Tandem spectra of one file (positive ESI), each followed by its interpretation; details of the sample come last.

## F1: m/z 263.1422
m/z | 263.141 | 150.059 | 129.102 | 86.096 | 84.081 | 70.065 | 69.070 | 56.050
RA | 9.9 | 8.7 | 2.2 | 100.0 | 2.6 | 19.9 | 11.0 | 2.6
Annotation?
C11H23N2O3S+; most likely C11H22N2O3S as [M+H]+. No structure assigned. Class: Carboxylic acids and derivatives. Estimated probability 0.94. Retention time: 3.2 min.
Structure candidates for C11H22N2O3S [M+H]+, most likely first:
  Leu-met, CSCCC(NC(=O)C(N)CC(C)C)C(=O)O: 17%
  H-Ile-Met-OH, CCC(C)C(N)C(=O)NC(CCSC)C(=O)O: 7%
  none of these: 76%
Peaks:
  69.070 = C5H9+
  70.065 = C4H8N+
  86.096 = C5H12N+
  150.059 = C5H12NO2S+
  263.141 = C11H23N2O3S+ (precursor)

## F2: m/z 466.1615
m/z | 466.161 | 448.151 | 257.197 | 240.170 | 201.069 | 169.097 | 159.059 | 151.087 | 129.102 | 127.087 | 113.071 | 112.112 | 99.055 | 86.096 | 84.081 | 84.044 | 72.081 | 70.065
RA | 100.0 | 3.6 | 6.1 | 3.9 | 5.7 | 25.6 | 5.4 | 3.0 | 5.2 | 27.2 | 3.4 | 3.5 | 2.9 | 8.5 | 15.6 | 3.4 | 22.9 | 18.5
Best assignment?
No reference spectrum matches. Ranked ion formulas (unconfirmed): C19H29N3NaO7S+ (95% of fragment height); C25H28N3O2S2+ (92% of fragment height); C24H24N3O7+ (87% of fragment height). Losses from the precursor: H2O to 448.151. Low-mass fragments fit 169.097 C8H13N2O2+, 151.087 C8H11N2O+, 129.102 C6H13N2O+, 127.087 C6H11N2O+, 113.071 C5H9N2O+, 112.112 C7H14N+, 99.055 C4H7N2O+, 86.096 C5H12N+, 84.081 C5H10N+, 84.044 C4H6NO+, 72.081 C4H10N+, 70.065 C4H8N+. Retention time: 3.2 min.

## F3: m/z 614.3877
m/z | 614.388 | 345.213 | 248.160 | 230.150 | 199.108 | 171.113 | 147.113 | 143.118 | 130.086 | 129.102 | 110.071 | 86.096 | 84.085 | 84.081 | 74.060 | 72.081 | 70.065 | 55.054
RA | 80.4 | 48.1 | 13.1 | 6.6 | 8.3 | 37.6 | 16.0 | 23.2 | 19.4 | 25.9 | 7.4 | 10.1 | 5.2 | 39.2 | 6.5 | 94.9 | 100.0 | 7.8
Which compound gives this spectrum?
C28H52N7O8+; most likely C28H51N7O8 as [M+H]+. No structure assigned. Class: Polypeptides. A better scan would help confirm this. Estimated probability 0.84. Retention time: 3.2 min.
Structure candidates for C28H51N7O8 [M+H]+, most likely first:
  CC(C)CC(NC(=O)C(NC(=O)C(N)C(C)C)C(C)O)C(=O)NCC(=O)N1CCCC1C(=O)NC(CCCCN)C(=O)O (in silico): 12%
  none of these: 88%
Peaks:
  55.054 = C4H7+
  70.065 = C4H8N+
  72.081 = C4H10N+
  74.060 = C3H8NO+
  84.081 = C5H10N+
  86.096 = C5H12N+
  110.071 = C5H8N3+
  129.102 = C6H13N2O+
  130.086 = C6H12NO2+
  143.118 = C7H15N2O+
  147.113 = C6H15N2O2+
  171.113 = C8H15N2O2+
  199.108 = C9H15N2O3+
  230.150 = C10H20N3O3+
  248.160 = C10H22N3O4+
  345.213 = C15H29N4O5+
  614.388 = C28H52N7O8+ (precursor)

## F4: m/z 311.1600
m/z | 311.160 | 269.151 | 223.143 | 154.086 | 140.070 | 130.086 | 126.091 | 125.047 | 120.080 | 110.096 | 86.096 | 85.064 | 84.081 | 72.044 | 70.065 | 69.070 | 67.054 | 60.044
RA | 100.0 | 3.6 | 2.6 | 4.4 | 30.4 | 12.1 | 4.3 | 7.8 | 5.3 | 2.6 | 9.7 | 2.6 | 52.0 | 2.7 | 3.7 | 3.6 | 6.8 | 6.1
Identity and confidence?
C15H23N2O5+; most likely C15H22N2O5 as [M+H]+. No structure assigned. Class: Carboxylic acids and derivatives. Estimated probability 0.87. Retention time: 3.1 min.
Peaks:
  60.044 = C2H6NO+
  67.054 = C5H7+
  69.070 = C5H9+
  70.065 = C4H8N+
  72.044 = C3H6NO+
  84.081 = C5H10N+
  85.064 = C5H9O+
  86.096 = C5H12N+
  110.096 = C7H12N+
  120.080 = C8H10N+
  125.047 = C6H7NO2+•
  126.091 = C7H12NO+
  130.086 = C6H12NO2+
  140.070 = C7H10NO2+
  154.086 = C8H12NO2+
  223.143 = C12H19N2O2+ (loss of C3H4O3)
  311.160 = C15H23N2O5+ (precursor)

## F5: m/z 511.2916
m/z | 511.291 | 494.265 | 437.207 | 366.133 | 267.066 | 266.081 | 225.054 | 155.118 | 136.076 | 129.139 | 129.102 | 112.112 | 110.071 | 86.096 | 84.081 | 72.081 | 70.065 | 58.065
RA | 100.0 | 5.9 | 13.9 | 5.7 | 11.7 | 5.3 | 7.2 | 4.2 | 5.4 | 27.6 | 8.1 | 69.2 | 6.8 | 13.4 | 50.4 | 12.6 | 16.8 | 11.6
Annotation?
Best ion formula, uncertain: C28H39N4O5+. This ion alone may not settle the call. Estimated probability 0.66. Retention time: 3.2 min.
Peaks:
  58.065 = C3H8N+
  70.065 = C4H8N+
  72.081 = C4H10N+
  84.081 = C5H10N+
  86.096 = C5H12N+
  110.071 = C5H8N3+
  112.112 = C7H14N+
  129.102 = C6H13N2O+
  129.139 = C7H17N2+
  136.076 = C8H10NO+
  155.118 = C8H15N2O+
  225.054 = C14H9O3+
  266.081 = C16H12NO3+
  366.133 = C21H20NO5+
  437.207 = C25H29N2O5+ (loss of C3H10N2)
  494.265 = C28H36N3O5+ (loss of NH3)
  511.291 = C28H39N4O5+ (precursor)

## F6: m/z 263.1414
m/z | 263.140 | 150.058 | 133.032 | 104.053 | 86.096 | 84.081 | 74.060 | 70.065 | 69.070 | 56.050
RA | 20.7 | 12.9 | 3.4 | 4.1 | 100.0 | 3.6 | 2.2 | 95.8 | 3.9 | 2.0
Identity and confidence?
C11H23N2O3S+; most likely C11H22N2O3S as [M+H]+. No structure assigned. Class: Carboxylic acids and derivatives. Estimated probability 0.94. Retention time: 3.3 min.
Structure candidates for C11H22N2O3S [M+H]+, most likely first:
  Leu-met, CSCCC(NC(=O)C(N)CC(C)C)C(=O)O: 17%
  H-Ile-Met-OH, CCC(C)C(N)C(=O)NC(CCSC)C(=O)O: 7%
  none of these: 76%
Peaks:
  70.065 = C4H8N+
  86.096 = C5H12N+
  104.053 = C4H10NS+
  150.058 = C5H12NO2S+
  263.140 = C11H23N2O3S+ (precursor)

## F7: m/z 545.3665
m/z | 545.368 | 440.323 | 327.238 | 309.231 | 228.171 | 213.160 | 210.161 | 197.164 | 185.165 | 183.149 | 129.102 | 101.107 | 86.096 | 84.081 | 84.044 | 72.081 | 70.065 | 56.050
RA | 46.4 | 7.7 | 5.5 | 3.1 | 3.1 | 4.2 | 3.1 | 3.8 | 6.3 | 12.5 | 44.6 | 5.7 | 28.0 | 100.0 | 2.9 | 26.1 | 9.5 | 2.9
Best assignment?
C25H49N6O7+; most likely C25H48N6O7 as [M+H]+. No structure assigned. Class: Carboxylic acids and derivatives. Estimated probability 0.82. Retention time: 3.3 min.
Structure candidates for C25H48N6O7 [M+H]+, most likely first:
  CCC(C)C(NC(=O)C(NC(=O)C(NC(=O)C(N)CCCCN)C(C)C)C(C)C)C(=O)NC(CO)C(=O)O (in silico): 9%
  CC(C)CC(NC(=O)C(NC(=O)C(NC(=O)C(N)CCCCN)C(C)C)C(C)C)C(=O)NC(CO)C(=O)O (in silico): 3%
  none of these: 88%
Peaks:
  70.065 = C4H8N+
  72.081 = C4H10N+
  84.081 = C5H10N+
  86.096 = C5H12N+
  101.107 = C5H13N2+
  129.102 = C6H13N2O+
  183.149 = C10H19N2O+
  185.165 = C10H21N2O+
  213.160 = C11H21N2O2+
  327.238 = C16H31N4O3+
  440.323 = C22H42N5O4+
  545.368 = C25H49N6O7+ (precursor)

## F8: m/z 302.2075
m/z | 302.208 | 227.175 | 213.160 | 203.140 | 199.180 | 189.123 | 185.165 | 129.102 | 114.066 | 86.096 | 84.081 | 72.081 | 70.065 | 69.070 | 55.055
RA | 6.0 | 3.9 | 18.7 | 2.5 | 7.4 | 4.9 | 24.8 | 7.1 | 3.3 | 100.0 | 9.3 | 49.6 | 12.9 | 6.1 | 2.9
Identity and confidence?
[M+H]+ of C14H27N3O4; a weak lead is Ile-Val-Ala, CCC(C)C(N)C(=O)NC(C(=O)NC(C)C(=O)O)C(C)C or something close to it. Class: Polypeptides. Estimated probability 0.51. Retention time: 3.3 min.
Structure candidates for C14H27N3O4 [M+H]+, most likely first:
  Ile-Val-Ala, CCC(C)C(N)C(=O)NC(C(=O)NC(C)C(=O)O)C(C)C: 24%
  Val-Ile-Ala, CCC(C)C(NC(=O)C(N)C(C)C)C(=O)NC(C)C(=O)O: 4%
  Leu-Val-Ala, CC(C)CC(N)C(=O)NC(C(=O)NC(C)C(=O)O)C(C)C: 3%
  none of these: 69%
Peaks:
  69.070 = C5H9+
  70.065 = C4H8N+
  72.081 = C4H10N+
  84.081 = C5H10N+
  86.096 = C5H12N+
  129.102 = C6H13N2O+
  185.165 = C10H21N2O+
  189.123 = C8H17N2O3+
  199.180 = C11H23N2O+
  213.160 = C11H21N2O2+ (loss of C3H7NO2)
  302.208 = C14H28N3O4+ (precursor)

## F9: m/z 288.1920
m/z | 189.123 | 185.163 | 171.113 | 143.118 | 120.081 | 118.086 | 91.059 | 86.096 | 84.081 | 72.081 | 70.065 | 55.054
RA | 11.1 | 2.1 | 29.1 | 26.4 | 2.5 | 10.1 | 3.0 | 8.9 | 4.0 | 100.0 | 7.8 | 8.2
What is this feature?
[M+H]+ of C13H25N3O4; a weak lead is Val-Ala-Val, CC(NC(=O)C(N)C(C)C)C(=O)NC(C(=O)O)C(C)C or something close to it. Class: Polypeptides. Estimated probability 0.53. Retention time: 3.3 min.
Structure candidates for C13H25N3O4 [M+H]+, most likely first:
  Val-Ala-Val, CC(NC(=O)C(N)C(C)C)C(=O)NC(C(=O)O)C(C)C: 53%
  none of these: 47%
Peaks:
  55.054 = C4H7+
  70.065 = C4H8N+
  72.081 = C4H10N+
  86.096 = C5H12N+
  118.086 = C5H12NO2+
  143.118 = C7H15N2O+
  171.113 = C8H15N2O2+
  189.123 = C8H17N2O3+ (loss of C5H9NO)

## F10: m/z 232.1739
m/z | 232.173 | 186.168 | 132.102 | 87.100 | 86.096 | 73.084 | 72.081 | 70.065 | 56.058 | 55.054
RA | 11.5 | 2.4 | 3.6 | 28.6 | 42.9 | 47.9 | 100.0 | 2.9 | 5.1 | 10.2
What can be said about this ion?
[M+H]+ of C11H22N2O3; a weak lead is ValylIsoleucine, CCC(C)C(NC(=O)C(N)C(C)C)C(=O)O or something close to it. Class: Carboxylic acids and derivatives. What was isolated is the M+1 isotope of that ion. Estimated probability 0.51. Retention time: 3.3 min.

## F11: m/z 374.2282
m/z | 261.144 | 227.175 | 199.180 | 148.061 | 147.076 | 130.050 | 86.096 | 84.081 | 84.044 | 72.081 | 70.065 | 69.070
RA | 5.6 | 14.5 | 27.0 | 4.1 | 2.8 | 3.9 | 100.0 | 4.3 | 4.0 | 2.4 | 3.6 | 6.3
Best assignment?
[M+H]+ of C17H31N3O6; a weak lead is Ile-Ile-Glu, CCC(C)C(N)C(=O)NC(C(=O)NC(CCC(=O)O)C(=O)O)C(C)CC or something close to it. Estimated probability 0.51. Retention time: 3.3 min.
Structure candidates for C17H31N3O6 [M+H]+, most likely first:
  Ile-Ile-Glu, CCC(C)C(N)C(=O)NC(C(=O)NC(CCC(=O)O)C(=O)O)C(C)CC: 17%
  Leu-Leu-Glu, CC(C)CC(N)C(=O)NC(CC(C)C)C(=O)NC(CCC(=O)O)C(=O)O: 10%
  Ile-Leu-Glu, CCC(C)C(N)C(=O)NC(CC(C)C)C(=O)NC(CCC(=O)O)C(=O)O: 7%
  Leu-Ile-Glu, CCC(C)C(NC(=O)C(N)CC(C)C)C(=O)NC(CCC(=O)O)C(=O)O: 5%
  none of these: 61%
Peaks:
  69.070 = C5H9+
  84.044 = C4H6NO+
  84.081 = C5H10N+
  86.096 = C5H12N+
  148.061 = C5H10NO4+
  199.180 = C11H23N2O+
  227.175 = C12H23N2O2+
  261.144 = C11H21N2O5+

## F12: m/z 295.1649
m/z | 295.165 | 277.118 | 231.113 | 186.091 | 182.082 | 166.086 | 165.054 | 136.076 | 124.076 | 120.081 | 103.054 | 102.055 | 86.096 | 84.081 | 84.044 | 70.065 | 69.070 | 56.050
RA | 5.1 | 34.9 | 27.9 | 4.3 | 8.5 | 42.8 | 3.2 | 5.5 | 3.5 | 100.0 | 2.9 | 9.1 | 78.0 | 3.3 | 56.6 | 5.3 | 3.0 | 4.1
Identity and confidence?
C15H23N2O4+; most likely C15H22N2O4 as [M+H]+. No structure assigned. Class: Carboxylic acids and derivatives. Estimated probability 0.96. Retention time: 3.1 min.
Structure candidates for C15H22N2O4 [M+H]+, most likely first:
  H-Leu-Tyr-OH, CC(C)CC(N)C(=O)NC(Cc1ccc(O)cc1)C(=O)O: 19%
  Ile-Tyr, CCC(C)C(N)C(=O)NC(Cc1ccc(O)cc1)C(=O)O: 6%
  none of these: 75%
Peaks:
  56.050 = C3H6N+
  70.065 = C4H8N+
  84.044 = C4H6NO+
  86.096 = C5H12N+
  102.055 = C4H8NO2+
  120.081 = C8H10N+
  136.076 = C8H10NO+
  166.086 = C9H12NO2+
  182.082 = C9H12NO3+
  186.091 = C12H12NO+
  231.113 = C13H15N2O2+ (loss of C2H8O2)
  295.165 = C15H23N2O4+ (precursor)

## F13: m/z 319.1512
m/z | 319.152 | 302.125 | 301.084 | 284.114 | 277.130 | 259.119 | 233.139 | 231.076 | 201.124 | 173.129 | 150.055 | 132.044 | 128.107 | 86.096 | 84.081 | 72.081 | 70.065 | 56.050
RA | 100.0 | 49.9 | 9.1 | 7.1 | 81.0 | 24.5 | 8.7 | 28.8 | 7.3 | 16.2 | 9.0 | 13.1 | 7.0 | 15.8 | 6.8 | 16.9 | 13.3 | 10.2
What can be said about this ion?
Best ion formula, uncertain: C14H19N6O3+. A better scan would help confirm this. Estimated probability 0.73. Retention time: 3.2 min.
Peaks:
  56.050 = C3H6N+
  70.065 = C4H8N+
  72.081 = C4H10N+
  84.081 = C5H10N+
  86.096 = C5H12N+
  128.107 = C7H14NO+
  132.044 = C8H6NO+
  150.055 = C8H8NO2+
  231.076 = C12H11N2O3+ (loss of C2H8N4)
  233.139 = C12H17N4O+ (loss of C2H2N2O2)
  259.119 = C13H15N4O2+ (loss of CH4N2O)
  277.130 = C13H17N4O3+ (loss of CH2N2)
  284.114 = C14H14N5O2+ (loss of H2O + NH3)
  302.125 = C14H16N5O3+ (loss of NH3)
  319.152 = C14H19N6O3+ (precursor)

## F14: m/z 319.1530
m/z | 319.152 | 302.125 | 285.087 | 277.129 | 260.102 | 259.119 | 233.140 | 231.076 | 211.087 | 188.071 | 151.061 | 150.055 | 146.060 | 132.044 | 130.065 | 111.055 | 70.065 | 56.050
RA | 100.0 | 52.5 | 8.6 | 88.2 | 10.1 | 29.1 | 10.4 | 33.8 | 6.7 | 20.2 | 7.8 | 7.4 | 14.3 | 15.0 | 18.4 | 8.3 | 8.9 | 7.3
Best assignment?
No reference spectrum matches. Formula: undetermined. Low-mass fragments fit 151.061 C6H7N4O+, 130.065 C9H8N+, 111.055 C5H7N2O+, 70.065 C4H8N+, 56.050 C3H6N+. Retention time: 3.3 min.

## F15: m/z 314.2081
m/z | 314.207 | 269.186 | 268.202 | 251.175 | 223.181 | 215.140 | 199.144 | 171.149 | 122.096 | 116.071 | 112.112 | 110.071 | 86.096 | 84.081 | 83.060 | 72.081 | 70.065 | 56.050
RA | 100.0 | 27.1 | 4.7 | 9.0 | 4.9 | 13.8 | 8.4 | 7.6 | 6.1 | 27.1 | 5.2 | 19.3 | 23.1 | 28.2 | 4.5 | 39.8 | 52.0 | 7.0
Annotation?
Best ion formula, uncertain: C15H28N3O4+. Class: Carboxylic acids and derivatives. A better scan would help confirm this. Estimated probability 0.90. Retention time: 3.3 min.
Peaks:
  56.050 = C3H6N+
  70.065 = C4H8N+
  72.081 = C4H10N+
  83.060 = C4H7N2+
  84.081 = C5H10N+
  86.096 = C5H12N+
  110.071 = C5H8N3+
  112.112 = C7H14N+
  116.071 = C5H10NO2+
  122.096 = C8H12N+
  171.149 = C9H19N2O+
  199.144 = C10H19N2O2+
  223.181 = C13H23N2O+ (loss of C2H5NO3)
  251.175 = C14H23N2O2+ (loss of CH5NO2)
  268.202 = C14H26N3O2+ (loss of CH2O2)
  269.186 = C14H25N2O3+ (loss of CH3NO)
  314.207 = C15H28N3O4+ (precursor)

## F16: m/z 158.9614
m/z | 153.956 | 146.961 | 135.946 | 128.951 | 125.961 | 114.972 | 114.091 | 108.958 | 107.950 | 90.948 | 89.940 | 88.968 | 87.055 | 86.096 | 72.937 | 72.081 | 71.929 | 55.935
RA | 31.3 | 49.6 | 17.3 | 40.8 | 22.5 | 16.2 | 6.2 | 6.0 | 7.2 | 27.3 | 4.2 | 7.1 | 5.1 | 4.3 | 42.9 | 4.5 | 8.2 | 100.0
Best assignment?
Reads as inorganic or metal-containing ion. Estimated probability 0.80. Retention time: 3.1 min.

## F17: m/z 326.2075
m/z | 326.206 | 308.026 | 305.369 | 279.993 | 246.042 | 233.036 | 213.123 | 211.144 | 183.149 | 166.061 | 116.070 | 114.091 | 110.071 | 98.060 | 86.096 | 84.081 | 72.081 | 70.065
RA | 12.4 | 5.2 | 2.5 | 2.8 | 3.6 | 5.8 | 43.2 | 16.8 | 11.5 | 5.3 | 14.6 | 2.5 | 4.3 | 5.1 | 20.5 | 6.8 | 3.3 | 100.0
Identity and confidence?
[M+H]+ of C16H27N3O4; a weak lead is Ile-Pro-Pro, CCC(C)C(N)C(=O)N1CCCC1C(=O)N1CCCC1C(=O)O or something close to it. Class: Polypeptides. Estimated probability 0.56. Retention time: 3.1 min.
Structure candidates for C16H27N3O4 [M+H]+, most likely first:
  Ile-Pro-Pro, CCC(C)C(N)C(=O)N1CCCC1C(=O)N1CCCC1C(=O)O: 56%
  Leu-Pro-Pro, CC(C)CC(N)C(=O)N1CCCC1C(=O)N1CCCC1C(=O)O: 13%
  none of these: 31%
Peaks:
  70.065 = C4H8N+
  84.081 = C5H10N+
  86.096 = C5H12N+
  98.060 = C5H8NO+
  110.071 = C5H8N3+
  116.070 = C5H10NO2+
  166.061 = C7H8N3O2+
  183.149 = C10H19N2O+
  211.144 = C11H19N2O2+
  213.123 = C10H17N2O3+
  326.206 = C16H28N3O4+ (precursor)

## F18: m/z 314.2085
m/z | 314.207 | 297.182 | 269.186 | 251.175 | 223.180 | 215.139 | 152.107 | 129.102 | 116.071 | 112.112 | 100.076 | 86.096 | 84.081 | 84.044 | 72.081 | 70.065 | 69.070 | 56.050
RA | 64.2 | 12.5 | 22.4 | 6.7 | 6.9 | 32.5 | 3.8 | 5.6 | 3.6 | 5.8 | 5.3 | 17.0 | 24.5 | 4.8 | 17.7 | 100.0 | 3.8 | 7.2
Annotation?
Best ion formula, uncertain: C15H28N3O4+. A better scan would help confirm this. Estimated probability 0.53. Retention time: 3.2 min.
Structure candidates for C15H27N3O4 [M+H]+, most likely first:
  Val-Pro-Val, CC(C)C(N)C(=O)N1CCCC1C(=O)NC(C(=O)O)C(C)C: 10%
  Pro-Val-Val, CC(C)C(NC(=O)C(NC(=O)C1CCCN1)C(C)C)C(=O)O: 4%
  Val-Val-Pro, CC(C)C(N)C(=O)NC(C(=O)N1CCCC1C(=O)O)C(C)C: 3%
  none of these: 83%
Peaks:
  56.050 = C3H6N+
  70.065 = C4H8N+
  72.081 = C4H10N+
  84.044 = C4H6NO+
  84.081 = C5H10N+
  86.096 = C5H12N+
  100.076 = C5H10NO+
  112.112 = C7H14N+
  129.102 = C6H13N2O+
  215.139 = C10H19N2O3+ (loss of C5H9NO)
  223.180 = C13H23N2O+ (loss of C2H5NO3)
  251.175 = C14H23N2O2+ (loss of CH5NO2)
  269.186 = C14H25N2O3+ (loss of CH3NO)
  297.182 = C15H25N2O4+ (loss of NH3)
  314.207 = C15H28N3O4+ (precursor)

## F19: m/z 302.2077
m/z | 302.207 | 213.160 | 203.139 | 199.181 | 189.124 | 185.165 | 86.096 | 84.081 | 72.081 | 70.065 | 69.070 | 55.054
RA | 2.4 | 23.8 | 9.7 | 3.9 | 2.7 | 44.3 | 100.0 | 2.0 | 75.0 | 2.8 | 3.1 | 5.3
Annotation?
[M+H]+ of C14H27N3O4; a weak lead is Ile-Val-Ala, CCC(C)C(N)C(=O)NC(C(=O)NC(C)C(=O)O)C(C)C or something close to it. Class: Polypeptides. Estimated probability 0.51. Retention time: 3.2 min.
Structure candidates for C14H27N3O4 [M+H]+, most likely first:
  Ile-Val-Ala, CCC(C)C(N)C(=O)NC(C(=O)NC(C)C(=O)O)C(C)C: 24%
  Val-Ile-Ala, CCC(C)C(NC(=O)C(N)C(C)C)C(=O)NC(C)C(=O)O: 4%
  Leu-Val-Ala, CC(C)CC(N)C(=O)NC(C(=O)NC(C)C(=O)O)C(C)C: 3%
  none of these: 69%
Peaks:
  55.054 = C4H7+
  72.081 = C4H10N+
  86.096 = C5H12N+
  185.165 = C10H21N2O+
  203.139 = C9H19N2O3+ (loss of C5H9NO)
  213.160 = C11H21N2O2+ (loss of C3H7NO2)
  302.207 = C14H28N3O4+ (precursor)

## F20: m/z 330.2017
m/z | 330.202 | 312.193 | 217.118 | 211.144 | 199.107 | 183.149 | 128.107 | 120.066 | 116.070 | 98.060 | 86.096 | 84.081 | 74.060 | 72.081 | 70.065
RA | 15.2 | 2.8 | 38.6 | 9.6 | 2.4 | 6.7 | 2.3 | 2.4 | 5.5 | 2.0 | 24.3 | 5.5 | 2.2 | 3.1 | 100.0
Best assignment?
[M+H]+ of C15H27N3O5; a weak lead is Ile-Pro-Thr, CCC(C)C(N)C(=O)N1CCCC1C(=O)NC(C(=O)O)C(C)O or something close to it. Class: Carboxylic acids and derivatives. Estimated probability 0.62. Retention time: 3.2 min.
Structure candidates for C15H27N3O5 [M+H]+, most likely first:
  Ile-Pro-Thr, CCC(C)C(N)C(=O)N1CCCC1C(=O)NC(C(=O)O)C(C)O: 62%
  Leu-Pro-Thr, CC(C)CC(N)C(=O)N1CCCC1C(=O)NC(C(=O)O)C(C)O: 12%
  none of these: 26%
Peaks:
  70.065 = C4H8N+
  84.081 = C5H10N+
  86.096 = C5H12N+
  116.070 = C5H10NO2+
  183.149 = C10H19N2O+
  211.144 = C11H19N2O2+
  217.118 = C9H17N2O4+
  330.202 = C15H28N3O5+ (precursor)

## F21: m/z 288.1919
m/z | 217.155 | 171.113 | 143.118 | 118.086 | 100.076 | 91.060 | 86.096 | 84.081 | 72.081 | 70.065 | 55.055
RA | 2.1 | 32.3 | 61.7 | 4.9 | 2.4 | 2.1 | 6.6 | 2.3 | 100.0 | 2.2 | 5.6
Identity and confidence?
[M+H]+ of C13H25N3O4; probably Ala-Val-Val, CC(N)C(=O)NC(C(=O)NC(C(=O)O)C(C)C)C(C)C or a near isomer. Class: Polypeptides. Estimated probability 0.71. Retention time: 3.2 min.
Structure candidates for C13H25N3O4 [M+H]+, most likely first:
  Ala-Val-Val, CC(N)C(=O)NC(C(=O)NC(C(=O)O)C(C)C)C(C)C: 71%
  none of these: 29%
Peaks:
  55.055 = C4H7+
  72.081 = C4H10N+
  86.096 = C5H12N+
  118.086 = C5H12NO2+
  143.118 = C7H15N2O+
  171.113 = C8H15N2O2+

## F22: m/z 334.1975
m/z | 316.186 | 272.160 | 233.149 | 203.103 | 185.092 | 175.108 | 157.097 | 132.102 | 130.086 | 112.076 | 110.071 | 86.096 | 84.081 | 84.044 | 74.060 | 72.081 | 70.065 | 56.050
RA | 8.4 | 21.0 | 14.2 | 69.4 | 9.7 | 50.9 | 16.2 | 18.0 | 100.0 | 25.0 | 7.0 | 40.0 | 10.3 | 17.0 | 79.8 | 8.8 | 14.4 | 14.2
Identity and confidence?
[M+H]+ of C14H27N3O6; a weak lead is Thr-Thr-Leu, CC(C)CC(NC(=O)C(NC(=O)C(N)C(C)O)C(C)O)C(=O)O or something close to it. Class: Polypeptides. Estimated probability 0.51. Retention time: 3.2 min.
Structure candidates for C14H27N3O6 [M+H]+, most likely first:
  Thr-Thr-Leu, CC(C)CC(NC(=O)C(NC(=O)C(N)C(C)O)C(C)O)C(=O)O: 15%
  Thr-Thr-Ile, CCC(C)C(NC(=O)C(NC(=O)C(N)C(C)O)C(C)O)C(=O)O: 11%
  none of these: 74%
Peaks:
  56.050 = C3H6N+
  70.065 = C4H8N+
  72.081 = C4H10N+
  74.060 = C3H8NO+
  84.044 = C4H6NO+
  84.081 = C5H10N+
  86.096 = C5H12N+
  110.071 = C5H8N3+
  112.076 = C6H10NO+
  130.086 = C6H12NO2+
  132.102 = C6H14NO2+
  157.097 = C7H13N2O2+
  175.108 = C7H15N2O3+
  185.092 = C8H13N2O3+
  203.103 = C8H15N2O4+
  233.149 = C10H21N2O4+
  272.160 = C12H22N3O4+ (loss of C2H6O2)
  316.186 = C14H26N3O5+ (loss of H2O)

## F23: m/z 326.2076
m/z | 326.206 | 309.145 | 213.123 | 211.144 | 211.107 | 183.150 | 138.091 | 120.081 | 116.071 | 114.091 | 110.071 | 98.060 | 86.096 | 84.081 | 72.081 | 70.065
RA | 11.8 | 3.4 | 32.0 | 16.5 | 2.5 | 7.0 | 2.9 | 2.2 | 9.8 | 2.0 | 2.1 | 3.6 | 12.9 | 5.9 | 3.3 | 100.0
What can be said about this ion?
[M+H]+ of C16H27N3O4; a weak lead is Ile-Pro-Pro, CCC(C)C(N)C(=O)N1CCCC1C(=O)N1CCCC1C(=O)O or something close to it. Class: Polypeptides. Estimated probability 0.57. Retention time: 3.3 min.
Structure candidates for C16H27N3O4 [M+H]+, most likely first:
  Ile-Pro-Pro, CCC(C)C(N)C(=O)N1CCCC1C(=O)N1CCCC1C(=O)O: 57%
  Leu-Pro-Pro, CC(C)CC(N)C(=O)N1CCCC1C(=O)N1CCCC1C(=O)O: 13%
  none of these: 30%
Peaks:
  70.065 = C4H8N+
  84.081 = C5H10N+
  86.096 = C5H12N+
  116.071 = C5H10NO2+
  183.150 = C10H19N2O+
  211.144 = C11H19N2O2+
  213.123 = C10H17N2O3+
  326.206 = C16H28N3O4+ (precursor)

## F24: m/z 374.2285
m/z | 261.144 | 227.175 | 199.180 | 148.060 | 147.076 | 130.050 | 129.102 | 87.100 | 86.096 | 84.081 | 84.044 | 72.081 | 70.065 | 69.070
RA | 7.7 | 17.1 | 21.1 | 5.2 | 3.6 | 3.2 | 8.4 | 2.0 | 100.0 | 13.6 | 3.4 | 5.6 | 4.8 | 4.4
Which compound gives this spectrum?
[M+H]+ of C17H31N3O6; a weak lead is Ile-Ile-Glu, CCC(C)C(N)C(=O)NC(C(=O)NC(CCC(=O)O)C(=O)O)C(C)CC or something close to it. Estimated probability 0.51. Retention time: 3.4 min.
Structure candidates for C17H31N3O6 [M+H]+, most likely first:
  Ile-Ile-Glu, CCC(C)C(N)C(=O)NC(C(=O)NC(CCC(=O)O)C(=O)O)C(C)CC: 17%
  Leu-Leu-Glu, CC(C)CC(N)C(=O)NC(CC(C)C)C(=O)NC(CCC(=O)O)C(=O)O: 10%
  Ile-Leu-Glu, CCC(C)C(N)C(=O)NC(CC(C)C)C(=O)NC(CCC(=O)O)C(=O)O: 7%
  Leu-Ile-Glu, CCC(C)C(NC(=O)C(N)CC(C)C)C(=O)NC(CCC(=O)O)C(=O)O: 5%
  none of these: 61%
Peaks:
  69.070 = C5H9+
  70.065 = C4H8N+
  72.081 = C4H10N+
  84.081 = C5H10N+
  86.096 = C5H12N+
  129.102 = C6H13N2O+
  148.060 = C5H10NO4+
  199.180 = C11H23N2O+
  227.175 = C12H23N2O2+
  261.144 = C11H21N2O5+

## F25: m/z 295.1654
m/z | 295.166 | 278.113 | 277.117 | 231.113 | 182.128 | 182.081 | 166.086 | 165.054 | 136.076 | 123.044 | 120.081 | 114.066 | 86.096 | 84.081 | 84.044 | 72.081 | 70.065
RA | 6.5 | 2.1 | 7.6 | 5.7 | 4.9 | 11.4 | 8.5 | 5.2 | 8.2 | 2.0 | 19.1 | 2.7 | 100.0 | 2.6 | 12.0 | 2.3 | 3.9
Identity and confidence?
[M+H]+ of C15H22N2O4; a weak lead is H-Leu-Tyr-OH, CC(C)CC(N)C(=O)NC(Cc1ccc(O)cc1)C(=O)O or something close to it. Class: Carboxylic acids and derivatives. Estimated probability 0.55. Retention time: 3.2 min.
Structure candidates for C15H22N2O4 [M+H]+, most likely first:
  H-Leu-Tyr-OH, CC(C)CC(N)C(=O)NC(Cc1ccc(O)cc1)C(=O)O: 55%
  Ile-Tyr, CCC(C)C(N)C(=O)NC(Cc1ccc(O)cc1)C(=O)O: 11%
  none of these: 34%
Peaks:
  84.044 = C4H6NO+
  86.096 = C5H12N+
  120.081 = C8H10N+
  136.076 = C8H10NO+
  165.054 = C9H9O3+
  166.086 = C9H12NO2+
  182.081 = C9H12NO3+
  231.113 = C13H15N2O2+ (loss of C2H8O2)
  295.166 = C15H23N2O4+ (precursor)

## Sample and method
Species: Mus musculus
Instrument: Q Exactive
Genotype: heterozygous Baat knockout
Extract: 70% methanol
Material: feces
Data set: BAAT knockout mouse metabolome
